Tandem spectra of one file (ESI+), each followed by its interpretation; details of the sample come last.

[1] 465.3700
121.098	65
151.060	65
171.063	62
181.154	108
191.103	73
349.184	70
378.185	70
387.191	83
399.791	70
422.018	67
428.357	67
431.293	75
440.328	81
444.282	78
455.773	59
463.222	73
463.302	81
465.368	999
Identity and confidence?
The ion is C30H50NaO2+. Another ion of the same compound would help confirm this. Retention time: 6.2 min.

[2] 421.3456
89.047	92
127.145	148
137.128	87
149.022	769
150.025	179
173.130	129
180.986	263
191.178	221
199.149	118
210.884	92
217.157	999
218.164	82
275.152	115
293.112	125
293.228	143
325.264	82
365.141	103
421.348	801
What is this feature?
Best ion formula, uncertain: C30H45O+. This scan alone may not settle the call. Retention time: 6.2 min.

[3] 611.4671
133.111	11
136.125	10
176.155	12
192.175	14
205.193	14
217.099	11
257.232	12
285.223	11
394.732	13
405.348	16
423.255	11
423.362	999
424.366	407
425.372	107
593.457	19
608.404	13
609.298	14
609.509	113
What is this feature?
Likely formula C39H62O5 ([M+H]+, ion C39H63O5+). Likely class: Prenol lipids. (p = 0.88). Retention time: 6.2 min.
Peak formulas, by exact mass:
423.362: C30H47O+

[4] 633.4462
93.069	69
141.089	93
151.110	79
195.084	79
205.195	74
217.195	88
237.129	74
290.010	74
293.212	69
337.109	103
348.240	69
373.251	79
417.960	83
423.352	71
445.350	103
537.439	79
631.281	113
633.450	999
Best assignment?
Best ion formula, uncertain: C39H62NaO5+. Another ion of the same compound would help confirm this. Retention time: 6.2 min.

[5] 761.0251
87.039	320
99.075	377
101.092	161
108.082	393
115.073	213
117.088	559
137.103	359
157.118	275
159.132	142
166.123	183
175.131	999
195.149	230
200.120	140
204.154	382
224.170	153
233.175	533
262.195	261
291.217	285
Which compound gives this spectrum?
Small ions: 166.123 C10H16NO+, 108.082 C7H10N+. Formula: undetermined. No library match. Retention time: 6.2 min.

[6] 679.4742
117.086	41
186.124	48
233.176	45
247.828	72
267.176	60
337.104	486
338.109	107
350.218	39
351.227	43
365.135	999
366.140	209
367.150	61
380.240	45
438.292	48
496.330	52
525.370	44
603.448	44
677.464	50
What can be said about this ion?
Tentative formulas, best first: C37H68NaO9+ 0.10. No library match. Retention time: 6.3 min.

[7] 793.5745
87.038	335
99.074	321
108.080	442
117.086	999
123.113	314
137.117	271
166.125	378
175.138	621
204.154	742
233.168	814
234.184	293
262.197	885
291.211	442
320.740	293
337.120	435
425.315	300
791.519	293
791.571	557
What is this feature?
The ion is C44H83NaO8P+. Another ion of the same compound would help confirm this. Retention time: 6.3 min.

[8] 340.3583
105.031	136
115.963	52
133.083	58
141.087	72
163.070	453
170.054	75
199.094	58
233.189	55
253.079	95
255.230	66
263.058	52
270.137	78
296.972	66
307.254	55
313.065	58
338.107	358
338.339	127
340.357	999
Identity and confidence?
Best ion formula, uncertain: C22H46NO+. This scan alone may not settle the call. Retention time: 6.3 min.

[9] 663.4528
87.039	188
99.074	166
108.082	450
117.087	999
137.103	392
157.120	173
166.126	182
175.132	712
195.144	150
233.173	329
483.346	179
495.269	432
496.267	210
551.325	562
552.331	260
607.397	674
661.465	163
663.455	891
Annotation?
The ion is C42H64O4P+. This scan alone may not settle the call. Much of the strong signal is not assigned to this ion. Retention time: 6.3 min.

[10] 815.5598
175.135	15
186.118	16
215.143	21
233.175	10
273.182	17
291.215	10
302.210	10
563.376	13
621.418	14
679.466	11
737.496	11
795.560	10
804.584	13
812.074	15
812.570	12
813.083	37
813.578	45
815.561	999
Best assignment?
Best ion formula, uncertain: C46H81NaO8P+. Another ion of the same compound would help confirm this. Retention time: 6.3 min.

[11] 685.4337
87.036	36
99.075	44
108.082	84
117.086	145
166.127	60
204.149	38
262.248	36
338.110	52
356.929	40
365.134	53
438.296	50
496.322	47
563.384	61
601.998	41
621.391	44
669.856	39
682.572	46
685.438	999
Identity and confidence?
The ion is C42H63NaO4P+. Another ion of the same compound would help confirm this. Retention time: 6.4 min.

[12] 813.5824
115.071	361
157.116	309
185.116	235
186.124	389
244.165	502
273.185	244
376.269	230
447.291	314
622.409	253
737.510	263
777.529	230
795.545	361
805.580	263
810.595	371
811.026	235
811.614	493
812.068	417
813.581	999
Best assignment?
Best ion formula, uncertain: C47H83NaO7P+. Another ion of the same compound would help confirm this. Retention time: 6.4 min.

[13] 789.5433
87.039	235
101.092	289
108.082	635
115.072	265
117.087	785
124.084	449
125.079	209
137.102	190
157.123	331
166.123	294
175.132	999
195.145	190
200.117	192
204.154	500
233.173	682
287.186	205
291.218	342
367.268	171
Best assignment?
Small ions: 157.123 C9H17O2+, 108.082 C7H10N+. Formula: undetermined. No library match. Retention time: 6.4 min.

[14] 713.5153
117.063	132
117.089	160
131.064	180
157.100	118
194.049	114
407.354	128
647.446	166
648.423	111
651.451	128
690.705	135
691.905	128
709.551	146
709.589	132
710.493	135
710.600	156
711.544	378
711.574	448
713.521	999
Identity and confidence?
Best ion formula, uncertain: C38H74NaO10+. Another ion of the same compound would help confirm this. Retention time: 6.4 min.

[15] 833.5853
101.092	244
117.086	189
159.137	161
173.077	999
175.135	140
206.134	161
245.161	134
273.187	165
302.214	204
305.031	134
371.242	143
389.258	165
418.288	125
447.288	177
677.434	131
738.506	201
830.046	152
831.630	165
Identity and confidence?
Best ion formula, uncertain: C48H83NO8P+. What was isolated is the M+1 isotope of that ion. Retention time: 6.5 min.

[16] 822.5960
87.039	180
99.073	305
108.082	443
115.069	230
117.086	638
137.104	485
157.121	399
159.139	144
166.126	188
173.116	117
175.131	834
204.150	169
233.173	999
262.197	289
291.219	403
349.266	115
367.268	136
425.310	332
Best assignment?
Small ions: 159.139 C9H19O2+, 108.082 C7H10N+. Formula: undetermined. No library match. Retention time: 6.5 min.

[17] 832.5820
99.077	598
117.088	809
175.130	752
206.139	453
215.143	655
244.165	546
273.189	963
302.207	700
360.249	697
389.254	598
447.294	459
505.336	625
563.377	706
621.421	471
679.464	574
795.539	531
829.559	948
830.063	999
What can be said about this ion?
Best ion formula, uncertain: C48H83NO8P+. This scan alone may not settle the call. Retention time: 6.5 min.

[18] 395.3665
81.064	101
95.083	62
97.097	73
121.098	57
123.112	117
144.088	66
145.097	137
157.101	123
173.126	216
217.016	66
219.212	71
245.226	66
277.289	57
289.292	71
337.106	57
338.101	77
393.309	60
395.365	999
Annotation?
The ion is C29H47+. This scan alone may not settle the call. Retention time: 6.5 min.

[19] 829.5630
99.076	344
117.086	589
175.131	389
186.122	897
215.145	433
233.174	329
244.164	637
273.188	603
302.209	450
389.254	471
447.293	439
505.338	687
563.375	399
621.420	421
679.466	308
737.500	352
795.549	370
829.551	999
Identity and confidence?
Formula: undetermined. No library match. Retention time: 6.5 min.

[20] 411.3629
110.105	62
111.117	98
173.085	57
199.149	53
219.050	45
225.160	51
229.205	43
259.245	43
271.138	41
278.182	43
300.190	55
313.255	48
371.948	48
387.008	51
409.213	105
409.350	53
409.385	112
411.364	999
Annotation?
Best ion formula, uncertain: C29H47O+. This scan alone may not settle the call. Retention time: 6.6 min.

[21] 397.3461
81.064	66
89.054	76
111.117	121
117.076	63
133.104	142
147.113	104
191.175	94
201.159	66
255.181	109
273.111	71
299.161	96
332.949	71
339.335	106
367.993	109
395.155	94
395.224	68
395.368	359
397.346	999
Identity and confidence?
Best ion formula, uncertain: C28H45O+. This scan alone may not settle the call. Retention time: 6.8 min.

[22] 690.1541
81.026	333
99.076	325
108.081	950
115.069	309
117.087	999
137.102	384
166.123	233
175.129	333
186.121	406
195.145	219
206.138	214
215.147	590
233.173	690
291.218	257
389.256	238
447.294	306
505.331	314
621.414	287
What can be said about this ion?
Small ions: 166.123 C10H16NO+, 108.081 C7H10N+. Formula: undetermined. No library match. Retention time: 6.8 min.

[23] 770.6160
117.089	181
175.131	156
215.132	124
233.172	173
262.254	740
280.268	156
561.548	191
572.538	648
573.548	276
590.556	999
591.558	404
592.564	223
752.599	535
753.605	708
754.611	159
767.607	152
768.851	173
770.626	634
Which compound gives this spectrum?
Likely formula C44H83NO9 ([M+H]+, ion C44H84NO9+). Likely class: Sphingolipids. (p = 0.91). Retention time: 6.9 min.
Peak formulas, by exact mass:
752.599: C44H82NO8+ (loss of H2O)
573.548: C35H73O5+
572.538: C38H70NO2+
262.254: C18H32N+
233.172: C12H25O4+
175.131: C9H19O3+
117.089: C6H13O2+

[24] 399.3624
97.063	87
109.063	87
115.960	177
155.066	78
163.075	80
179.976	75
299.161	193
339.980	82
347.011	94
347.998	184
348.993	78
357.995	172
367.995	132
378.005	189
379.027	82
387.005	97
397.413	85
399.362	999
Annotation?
Best ion formula, uncertain: C28H47O+. This scan alone may not settle the call. Retention time: 7.0 min.

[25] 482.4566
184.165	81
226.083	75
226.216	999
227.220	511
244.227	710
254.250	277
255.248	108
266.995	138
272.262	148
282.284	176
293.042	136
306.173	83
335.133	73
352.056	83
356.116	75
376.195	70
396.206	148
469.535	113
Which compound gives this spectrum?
The ion is C30H60NO3+. This scan alone may not settle the call. Retention time: 7.0 min.

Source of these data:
Species: Homo sapiens
Mass spectrometer: maXis
Clinical group: healthy
Material: skin
Study: DrugMetabolism
Tags: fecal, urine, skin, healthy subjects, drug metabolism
